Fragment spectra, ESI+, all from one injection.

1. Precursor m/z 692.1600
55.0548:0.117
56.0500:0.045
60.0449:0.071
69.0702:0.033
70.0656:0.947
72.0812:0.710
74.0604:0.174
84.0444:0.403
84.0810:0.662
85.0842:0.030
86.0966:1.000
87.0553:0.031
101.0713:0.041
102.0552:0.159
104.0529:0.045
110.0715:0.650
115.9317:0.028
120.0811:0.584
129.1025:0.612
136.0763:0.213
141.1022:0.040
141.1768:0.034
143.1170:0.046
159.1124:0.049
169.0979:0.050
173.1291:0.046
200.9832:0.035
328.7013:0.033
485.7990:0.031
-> Small ions: 136.0763 C8H10NO+, 129.1025 C6H13N2O+, 120.0811 C8H10N+, 110.0715 C5H8N3+, 102.0552 C4H8NO2+, 86.0966 C5H12N+, 84.0810 C5H10N+, 84.0444 C4H6NO+, 74.0604 C3H8NO+, 72.0812 C4H10N+, 70.0656 C4H8N+, 60.0449 C2H6NO+, 55.0548 C4H7+. Commonly read as 136.0763 (tyrosine immonium), 120.0811 (phenylalanine immonium), 110.0715 (histidine immonium), though other structures fit. No confident formula. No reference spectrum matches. RT 4.0 min.

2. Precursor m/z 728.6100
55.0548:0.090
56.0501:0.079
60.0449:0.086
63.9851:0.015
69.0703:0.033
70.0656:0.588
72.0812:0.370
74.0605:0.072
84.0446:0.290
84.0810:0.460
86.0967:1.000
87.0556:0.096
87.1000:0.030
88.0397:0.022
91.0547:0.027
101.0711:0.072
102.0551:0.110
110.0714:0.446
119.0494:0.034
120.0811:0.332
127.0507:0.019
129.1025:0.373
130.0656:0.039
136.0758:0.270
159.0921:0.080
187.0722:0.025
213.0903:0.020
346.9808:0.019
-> Small ions: 159.0921 C10H11N2+, 136.0758 C8H10NO+, 129.1025 C6H13N2O+, 120.0811 C8H10N+, 110.0714 C5H8N3+, 102.0551 C4H8NO2+, 101.0711 C4H9N2O+, 87.0556 C3H7N2O+, 86.0967 C5H12N+, 84.0810 C5H10N+, 84.0446 C4H6NO+, 74.0605 C3H8NO+, 72.0812 C4H10N+, 70.0656 C4H8N+, 60.0449 C2H6NO+, 56.0501 C3H6N+, 55.0548 C4H7+. Commonly read as 136.0758 (tyrosine immonium), 120.0811 (phenylalanine immonium), 110.0714 (histidine immonium), though other structures fit. No confident formula. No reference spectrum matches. RT 4.3 min.

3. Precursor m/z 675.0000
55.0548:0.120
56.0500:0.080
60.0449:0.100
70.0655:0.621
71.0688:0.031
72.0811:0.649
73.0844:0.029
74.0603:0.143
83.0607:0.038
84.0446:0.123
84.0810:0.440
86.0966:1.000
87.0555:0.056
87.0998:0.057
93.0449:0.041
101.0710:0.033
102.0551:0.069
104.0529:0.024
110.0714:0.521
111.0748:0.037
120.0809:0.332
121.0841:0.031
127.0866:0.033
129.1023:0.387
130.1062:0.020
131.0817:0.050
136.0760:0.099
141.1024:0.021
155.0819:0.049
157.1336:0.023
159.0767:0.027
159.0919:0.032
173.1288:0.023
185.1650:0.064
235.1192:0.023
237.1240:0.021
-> Small ions: 136.0760 C8H10NO+, 131.0817 C5H11N2O2+, 129.1023 C6H13N2O+, 120.0809 C8H10N+, 110.0714 C5H8N3+, 102.0551 C4H8NO2+, 87.0555 C3H7N2O+, 86.0966 C5H12N+, 84.0810 C5H10N+, 84.0446 C4H6NO+, 74.0603 C3H8NO+, 72.0811 C4H10N+, 70.0655 C4H8N+, 60.0449 C2H6NO+, 56.0500 C3H6N+, 55.0548 C4H7+. Commonly read as 120.0809 (phenylalanine immonium), 110.0714 (histidine immonium), 86.0966 (leucine or isoleucine immonium), though other structures fit. No confident formula. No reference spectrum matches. RT 4.5 min.

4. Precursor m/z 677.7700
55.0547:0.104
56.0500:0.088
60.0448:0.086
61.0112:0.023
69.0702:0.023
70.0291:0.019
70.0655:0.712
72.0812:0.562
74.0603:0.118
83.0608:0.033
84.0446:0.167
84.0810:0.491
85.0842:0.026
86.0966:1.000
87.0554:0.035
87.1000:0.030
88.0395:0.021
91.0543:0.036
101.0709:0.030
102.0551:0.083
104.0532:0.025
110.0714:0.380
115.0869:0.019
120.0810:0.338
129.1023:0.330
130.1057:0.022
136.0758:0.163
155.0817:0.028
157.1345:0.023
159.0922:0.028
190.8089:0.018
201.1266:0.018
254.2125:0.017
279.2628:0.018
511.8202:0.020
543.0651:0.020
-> Small ions: 136.0758 C8H10NO+, 129.1023 C6H13N2O+, 120.0810 C8H10N+, 110.0714 C5H8N3+, 102.0551 C4H8NO2+, 86.0966 C5H12N+, 84.0810 C5H10N+, 84.0446 C4H6NO+, 74.0603 C3H8NO+, 72.0812 C4H10N+, 70.0655 C4H8N+, 60.0448 C2H6NO+, 56.0500 C3H6N+, 55.0547 C4H7+. Commonly read as 136.0758 (tyrosine immonium), 120.0810 (phenylalanine immonium), 110.0714 (histidine immonium), though other structures fit. No confident formula. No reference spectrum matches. RT 4.5 min.

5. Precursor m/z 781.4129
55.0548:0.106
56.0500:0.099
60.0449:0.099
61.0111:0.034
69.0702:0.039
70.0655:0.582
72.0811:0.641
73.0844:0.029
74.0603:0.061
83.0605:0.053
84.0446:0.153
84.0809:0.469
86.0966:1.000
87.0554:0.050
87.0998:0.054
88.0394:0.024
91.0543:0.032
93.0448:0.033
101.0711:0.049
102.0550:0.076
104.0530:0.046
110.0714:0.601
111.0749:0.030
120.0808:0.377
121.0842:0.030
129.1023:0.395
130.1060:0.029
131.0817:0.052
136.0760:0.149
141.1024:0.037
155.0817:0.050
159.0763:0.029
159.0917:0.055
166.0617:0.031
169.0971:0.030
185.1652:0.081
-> Small ions: 159.0917 C10H11N2+, 136.0760 C8H10NO+, 131.0817 C5H11N2O2+, 129.1023 C6H13N2O+, 120.0808 C8H10N+, 110.0714 C5H8N3+, 102.0550 C4H8NO2+, 87.0554 C3H7N2O+, 86.0966 C5H12N+, 84.0809 C5H10N+, 84.0446 C4H6NO+, 83.0605 C4H7N2+, 74.0603 C3H8NO+, 72.0811 C4H10N+, 70.0655 C4H8N+, 60.0449 C2H6NO+, 56.0500 C3H6N+, 55.0548 C4H7+. Commonly read as 120.0808 (phenylalanine immonium), 110.0714 (histidine immonium), 86.0966 (leucine or isoleucine immonium), though other structures fit. No confident formula. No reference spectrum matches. RT 4.6 min.

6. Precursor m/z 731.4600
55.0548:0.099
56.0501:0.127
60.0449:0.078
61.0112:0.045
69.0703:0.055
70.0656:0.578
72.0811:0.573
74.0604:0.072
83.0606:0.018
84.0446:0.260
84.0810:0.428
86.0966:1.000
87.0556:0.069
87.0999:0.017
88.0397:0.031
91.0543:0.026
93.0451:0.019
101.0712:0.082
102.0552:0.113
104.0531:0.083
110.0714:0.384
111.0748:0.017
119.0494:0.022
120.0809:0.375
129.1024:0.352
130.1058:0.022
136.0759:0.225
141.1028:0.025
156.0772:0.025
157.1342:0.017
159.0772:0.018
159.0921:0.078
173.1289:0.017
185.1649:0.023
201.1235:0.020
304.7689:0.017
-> Small ions: 159.0921 C10H11N2+, 136.0759 C8H10NO+, 129.1024 C6H13N2O+, 120.0809 C8H10N+, 110.0714 C5H8N3+, 102.0552 C4H8NO2+, 101.0712 C4H9N2O+, 87.0556 C3H7N2O+, 86.0966 C5H12N+, 84.0810 C5H10N+, 84.0446 C4H6NO+, 74.0604 C3H8NO+, 72.0811 C4H10N+, 70.0656 C4H8N+, 69.0703 C5H9+, 60.0449 C2H6NO+, 56.0501 C3H6N+, 55.0548 C4H7+. Commonly read as 136.0759 (tyrosine immonium), 120.0809 (phenylalanine immonium), 110.0714 (histidine immonium), though other structures fit. Formula candidates: C39H63N4O9+ 0.09. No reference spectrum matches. RT 4.6 min.

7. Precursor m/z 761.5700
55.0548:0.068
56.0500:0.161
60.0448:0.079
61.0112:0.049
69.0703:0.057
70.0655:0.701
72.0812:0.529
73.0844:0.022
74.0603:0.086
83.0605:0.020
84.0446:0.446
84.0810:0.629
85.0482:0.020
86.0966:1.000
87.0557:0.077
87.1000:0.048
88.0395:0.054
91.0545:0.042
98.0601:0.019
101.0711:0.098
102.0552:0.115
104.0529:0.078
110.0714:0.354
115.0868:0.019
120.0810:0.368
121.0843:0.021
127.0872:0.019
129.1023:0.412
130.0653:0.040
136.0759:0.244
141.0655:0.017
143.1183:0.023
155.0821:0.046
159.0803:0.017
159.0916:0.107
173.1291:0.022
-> Small ions: 159.0916 C10H11N2+, 136.0759 C8H10NO+, 129.1023 C6H13N2O+, 120.0810 C8H10N+, 110.0714 C5H8N3+, 102.0552 C4H8NO2+, 101.0711 C4H9N2O+, 88.0395 C3H6NO2+, 87.0557 C3H7N2O+, 86.0966 C5H12N+, 84.0810 C5H10N+, 84.0446 C4H6NO+, 74.0603 C3H8NO+, 72.0812 C4H10N+, 70.0655 C4H8N+, 69.0703 C5H9+, 60.0448 C2H6NO+, 56.0500 C3H6N+, 55.0548 C4H7+. Commonly read as 136.0759 (tyrosine immonium), 120.0810 (phenylalanine immonium), 110.0714 (histidine immonium), though other structures fit. No confident formula. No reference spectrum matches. RT 4.7 min.

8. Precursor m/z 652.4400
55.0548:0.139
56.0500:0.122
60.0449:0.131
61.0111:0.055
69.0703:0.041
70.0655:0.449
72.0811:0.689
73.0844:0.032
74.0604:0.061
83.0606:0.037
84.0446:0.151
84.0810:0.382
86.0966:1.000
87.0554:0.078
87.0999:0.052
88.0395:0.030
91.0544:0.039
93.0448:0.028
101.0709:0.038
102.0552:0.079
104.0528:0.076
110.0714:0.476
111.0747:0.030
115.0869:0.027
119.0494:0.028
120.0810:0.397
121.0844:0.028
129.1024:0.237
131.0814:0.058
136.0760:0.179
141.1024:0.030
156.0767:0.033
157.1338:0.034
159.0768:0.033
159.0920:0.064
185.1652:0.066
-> Small ions: 159.0920 C10H11N2+, 136.0760 C8H10NO+, 131.0814 C5H11N2O2+, 129.1024 C6H13N2O+, 120.0810 C8H10N+, 110.0714 C5H8N3+, 102.0552 C4H8NO2+, 87.0554 C3H7N2O+, 86.0966 C5H12N+, 84.0810 C5H10N+, 84.0446 C4H6NO+, 74.0604 C3H8NO+, 72.0811 C4H10N+, 70.0655 C4H8N+, 60.0449 C2H6NO+, 56.0500 C3H6N+, 55.0548 C4H7+. Commonly read as 136.0760 (tyrosine immonium), 120.0810 (phenylalanine immonium), 110.0714 (histidine immonium), though other structures fit. Formula candidates: C32H58N7O7+ 0.25. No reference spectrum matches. RT 4.8 min.

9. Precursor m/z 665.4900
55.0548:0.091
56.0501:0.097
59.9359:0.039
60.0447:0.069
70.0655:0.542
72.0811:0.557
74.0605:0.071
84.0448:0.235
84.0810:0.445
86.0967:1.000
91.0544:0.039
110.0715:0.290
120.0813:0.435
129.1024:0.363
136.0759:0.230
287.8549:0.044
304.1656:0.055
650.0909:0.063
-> Small ions: 136.0759 C8H10NO+, 129.1024 C6H13N2O+, 120.0813 C8H10N+, 110.0715 C5H8N3+, 86.0967 C5H12N+, 84.0810 C5H10N+, 84.0448 C4H6NO+, 74.0605 C3H8NO+, 72.0811 C4H10N+, 70.0655 C4H8N+, 60.0447 C2H6NO+, 56.0501 C3H6N+, 55.0548 C4H7+. Commonly read as 136.0759 (tyrosine immonium), 120.0813 (phenylalanine immonium), 110.0715 (histidine immonium), though other structures fit. No confident formula. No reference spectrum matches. RT 5.0 min.

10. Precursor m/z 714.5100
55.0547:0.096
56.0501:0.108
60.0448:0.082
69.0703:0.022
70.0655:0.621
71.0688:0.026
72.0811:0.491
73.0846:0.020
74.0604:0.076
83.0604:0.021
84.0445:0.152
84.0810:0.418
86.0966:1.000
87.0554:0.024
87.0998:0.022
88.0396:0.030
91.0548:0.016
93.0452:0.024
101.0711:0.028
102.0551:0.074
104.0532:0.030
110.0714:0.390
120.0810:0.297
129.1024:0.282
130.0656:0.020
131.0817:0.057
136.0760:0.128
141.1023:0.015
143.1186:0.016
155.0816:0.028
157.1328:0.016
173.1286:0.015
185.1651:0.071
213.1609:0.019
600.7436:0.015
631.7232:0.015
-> Small ions: 136.0760 C8H10NO+, 131.0817 C5H11N2O2+, 129.1024 C6H13N2O+, 120.0810 C8H10N+, 110.0714 C5H8N3+, 102.0551 C4H8NO2+, 86.0966 C5H12N+, 84.0810 C5H10N+, 84.0445 C4H6NO+, 74.0604 C3H8NO+, 72.0811 C4H10N+, 70.0655 C4H8N+, 60.0448 C2H6NO+, 56.0501 C3H6N+, 55.0547 C4H7+. Commonly read as 120.0810 (phenylalanine immonium), 110.0714 (histidine immonium), 86.0966 (leucine or isoleucine immonium), though other structures fit. No confident formula. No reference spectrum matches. RT 5.2 min.

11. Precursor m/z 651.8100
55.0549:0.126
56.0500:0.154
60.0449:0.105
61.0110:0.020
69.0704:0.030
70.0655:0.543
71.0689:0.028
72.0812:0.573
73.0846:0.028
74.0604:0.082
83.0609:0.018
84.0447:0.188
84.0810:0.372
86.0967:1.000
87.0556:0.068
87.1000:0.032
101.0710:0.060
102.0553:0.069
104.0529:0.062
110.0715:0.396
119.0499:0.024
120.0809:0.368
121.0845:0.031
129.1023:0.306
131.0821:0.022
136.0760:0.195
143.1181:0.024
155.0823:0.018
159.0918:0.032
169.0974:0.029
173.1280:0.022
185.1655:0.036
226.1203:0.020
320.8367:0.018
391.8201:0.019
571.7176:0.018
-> Small ions: 136.0760 C8H10NO+, 129.1023 C6H13N2O+, 120.0809 C8H10N+, 110.0715 C5H8N3+, 102.0553 C4H8NO2+, 101.0710 C4H9N2O+, 87.0556 C3H7N2O+, 86.0967 C5H12N+, 84.0810 C5H10N+, 84.0447 C4H6NO+, 74.0604 C3H8NO+, 72.0812 C4H10N+, 70.0655 C4H8N+, 60.0449 C2H6NO+, 56.0500 C3H6N+, 55.0549 C4H7+. Commonly read as 136.0760 (tyrosine immonium), 120.0809 (phenylalanine immonium), 110.0715 (histidine immonium), though other structures fit. No confident formula. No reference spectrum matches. RT 5.3 min.

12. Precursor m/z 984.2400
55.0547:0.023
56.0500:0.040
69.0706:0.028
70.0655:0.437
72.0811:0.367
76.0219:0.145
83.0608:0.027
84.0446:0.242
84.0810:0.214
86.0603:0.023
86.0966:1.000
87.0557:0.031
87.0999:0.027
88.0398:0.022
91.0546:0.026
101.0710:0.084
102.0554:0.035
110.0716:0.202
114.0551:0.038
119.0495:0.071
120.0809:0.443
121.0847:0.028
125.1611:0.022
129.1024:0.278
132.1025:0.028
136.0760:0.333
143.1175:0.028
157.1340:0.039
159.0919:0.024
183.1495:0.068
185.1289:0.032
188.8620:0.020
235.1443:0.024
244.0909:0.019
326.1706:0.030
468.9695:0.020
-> Small ions: 136.0760 C8H10NO+, 129.1024 C6H13N2O+, 120.0809 C8H10N+, 110.0716 C5H8N3+, 101.0710 C4H9N2O+, 86.0966 C5H12N+, 84.0810 C5H10N+, 84.0446 C4H6NO+, 72.0811 C4H10N+, 70.0655 C4H8N+. Commonly read as 136.0760 (tyrosine immonium), 120.0809 (phenylalanine immonium), 110.0716 (histidine immonium), though other structures fit. No confident formula. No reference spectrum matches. RT 5.5 min.

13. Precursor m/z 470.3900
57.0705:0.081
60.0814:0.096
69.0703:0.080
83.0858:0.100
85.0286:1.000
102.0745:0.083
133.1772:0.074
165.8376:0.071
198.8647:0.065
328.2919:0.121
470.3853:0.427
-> Small ions: 85.0286 C4H5O2+, 83.0858 C6H11+, 69.0703 C5H9+, 60.0814 C3H10N+, 57.0705 C4H9+. Commonly read as 85.0286 (the acylcarnitine marker), though other structures fit. No confident formula. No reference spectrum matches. RT 6.6 min.

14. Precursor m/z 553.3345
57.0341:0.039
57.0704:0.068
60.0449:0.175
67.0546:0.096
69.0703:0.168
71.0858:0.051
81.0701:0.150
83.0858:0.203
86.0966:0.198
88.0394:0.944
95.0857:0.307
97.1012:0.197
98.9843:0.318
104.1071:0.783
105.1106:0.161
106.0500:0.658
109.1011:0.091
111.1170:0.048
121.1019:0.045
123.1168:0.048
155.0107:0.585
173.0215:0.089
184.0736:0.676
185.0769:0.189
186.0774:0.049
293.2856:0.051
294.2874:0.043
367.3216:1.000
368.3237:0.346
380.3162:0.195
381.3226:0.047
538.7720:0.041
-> Small ions: 109.1011 C8H13+, 106.0500 C3H8NO3+, 104.1071 C5H14NO+, 97.1012 C7H13+, 95.0857 C7H11+, 88.0394 C3H6NO2+, 86.0966 C5H12N+, 83.0858 C6H11+, 81.0701 C6H9+, 71.0858 C5H11+, 69.0703 C5H9+, 67.0546 C5H7+, 60.0449 C2H6NO+, 57.0704 C4H9+. Commonly read as 104.1071 (choline), though other structures fit. No confident formula. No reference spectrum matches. RT 7.1 min.

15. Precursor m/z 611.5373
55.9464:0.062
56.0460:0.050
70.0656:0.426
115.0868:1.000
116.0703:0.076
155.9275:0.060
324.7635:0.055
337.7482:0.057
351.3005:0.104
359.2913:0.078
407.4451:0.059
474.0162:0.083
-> Best ion formula, uncertain: C36H71N2O5+. RT 8.3 min.
Peak assignments: 359.2913 C19H39N2O4+; 351.3005 C21H39N2O2+; 116.0703 C5H10NO2+; 115.0868 C5H11N2O+; 70.0656 C4H8N+

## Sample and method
Organism or sample type: Mus musculus
Mass spectrometer: Q Exactive
Material: colon
Extract: methanol-water (1:1)
Method: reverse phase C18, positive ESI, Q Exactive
Project: ABX 3D Mouse Plates 1-16
Accession: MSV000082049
